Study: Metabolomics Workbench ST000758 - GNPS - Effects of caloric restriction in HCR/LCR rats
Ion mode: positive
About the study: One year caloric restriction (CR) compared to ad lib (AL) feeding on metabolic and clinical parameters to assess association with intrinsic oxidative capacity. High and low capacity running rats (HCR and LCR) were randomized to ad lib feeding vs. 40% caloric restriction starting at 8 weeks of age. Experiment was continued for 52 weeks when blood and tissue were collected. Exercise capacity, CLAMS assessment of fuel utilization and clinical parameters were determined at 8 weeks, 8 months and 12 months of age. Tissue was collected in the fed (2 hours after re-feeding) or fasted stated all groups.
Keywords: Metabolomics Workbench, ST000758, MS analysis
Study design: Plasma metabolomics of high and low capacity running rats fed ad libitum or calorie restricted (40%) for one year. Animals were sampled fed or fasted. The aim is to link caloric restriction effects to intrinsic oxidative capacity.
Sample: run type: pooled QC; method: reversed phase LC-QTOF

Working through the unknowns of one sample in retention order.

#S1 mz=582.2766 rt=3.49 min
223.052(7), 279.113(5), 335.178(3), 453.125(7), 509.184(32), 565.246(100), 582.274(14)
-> Best ion formula, uncertain: C29H46NO7P2+. Estimated probability 0.59.
Peak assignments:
223.052 C11H12O3P+
279.113 C8H25O6P2+
453.125 C21H27O7P2+
509.184 C25H35O7P2+
565.246 C29H43O7P2+
582.274 C29H46NO7P2+ (precursor)

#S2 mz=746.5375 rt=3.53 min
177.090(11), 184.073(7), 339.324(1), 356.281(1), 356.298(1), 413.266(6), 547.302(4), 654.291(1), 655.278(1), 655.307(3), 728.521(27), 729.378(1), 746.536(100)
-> Tentatively the lipid PC 32:2;O (C40H76NO9P, [M+H]+). A better scan would help confirm this. Estimated probability 0.61.
Peak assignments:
177.090 C11H13O2+
184.073 C5H15NO4P+
356.281 C20H38NO4+
356.298 C24H38NO+
413.266 C19H42O7P+
547.302 C27H48O9P+
728.521 C40H75NO8P+
746.536 C40H77NO9P+ (precursor)

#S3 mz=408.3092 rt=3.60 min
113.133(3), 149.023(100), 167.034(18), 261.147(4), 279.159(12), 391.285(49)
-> Ion C24H42NO4+, likely [M+NH4]+ of C24H38O4; structure open. Likely class: Benzene and substituted derivatives. Estimated probability 0.87.
Structure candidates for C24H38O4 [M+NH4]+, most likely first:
0.30 Bis(2-ethylhexyl) terephthalate, CCCCC(CC)COC(=O)c1ccc(C(=O)OCC(CC)CCCC)cc1
0.09 bis(2-ethylhexyl) benzene-1,3-dicarboxylate, CCCCC(CC)COC(=O)c1cccc(C(=O)OCC(CC)CCCC)c1
0.06 dioctyl benzene-1,4-dicarboxylate, CCCCCCCCOC(=O)c1ccc(C(=O)OCCCCCCCC)cc1
0.04 bis(6-methylheptyl) benzene-1,3-dicarboxylate, CC(C)CCCCCOC(=O)c1cccc(C(=O)OCCCCCC(C)C)c1
0.04 dioctyl benzene-1,3-dicarboxylate, CCCCCCCCOC(=O)c1cccc(C(=O)OCCCCCCCC)c1
0.47 not listed
Peak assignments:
149.023 C8H5O3+
167.034 C8H7O4+
279.159 C16H23O4+
391.285 C24H39O4+

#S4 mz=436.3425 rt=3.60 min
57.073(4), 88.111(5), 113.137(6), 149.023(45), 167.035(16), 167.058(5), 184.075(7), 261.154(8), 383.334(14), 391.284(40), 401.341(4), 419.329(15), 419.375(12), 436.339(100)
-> Precursor loses C2H7N to 391.284. By mass alone: 88.111 C5H14N+. No confident formula. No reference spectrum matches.

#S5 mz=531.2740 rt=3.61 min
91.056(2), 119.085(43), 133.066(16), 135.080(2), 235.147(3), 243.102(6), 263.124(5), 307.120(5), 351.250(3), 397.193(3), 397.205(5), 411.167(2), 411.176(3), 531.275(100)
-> Best ion formula, uncertain: C33H39O6+. This ion alone may not settle the call. Estimated probability 0.79.
Peak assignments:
119.085 C9H11+
133.066 C9H9O+
243.102 C15H15O3+
307.120 C16H19O6+
531.275 C33H39O6+ (precursor)

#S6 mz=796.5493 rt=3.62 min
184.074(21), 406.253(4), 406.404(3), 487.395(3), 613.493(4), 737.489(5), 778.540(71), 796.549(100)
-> Ion C44H79NO9P+, likely [M+H]+ of C44H78NO9P; structure open. Likely class: Glycerophospholipids. Estimated probability 0.81.
Peak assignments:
184.074 C5H15NO4P+
778.540 C44H77NO8P+
796.549 C44H79NO9P+ (precursor)

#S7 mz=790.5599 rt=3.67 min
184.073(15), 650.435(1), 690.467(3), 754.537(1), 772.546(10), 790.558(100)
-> Best ion formula, uncertain: C42H81NO10P+. Likely class: Glycerophospholipids. Estimated probability 0.90.
Peak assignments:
184.073 C5H15NO4P+
690.467 C40H67O7P+•
754.537 C42H77NO8P+
772.546 C42H79NO9P+
790.558 C42H81NO10P+ (precursor)

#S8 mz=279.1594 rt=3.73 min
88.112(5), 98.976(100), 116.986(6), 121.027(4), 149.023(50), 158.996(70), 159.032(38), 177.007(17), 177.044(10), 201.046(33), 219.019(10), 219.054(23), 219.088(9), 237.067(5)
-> Probably not a sample metabolite as such: calcium adduct ion, CaC10H27N2O4+. Estimated probability 0.73.
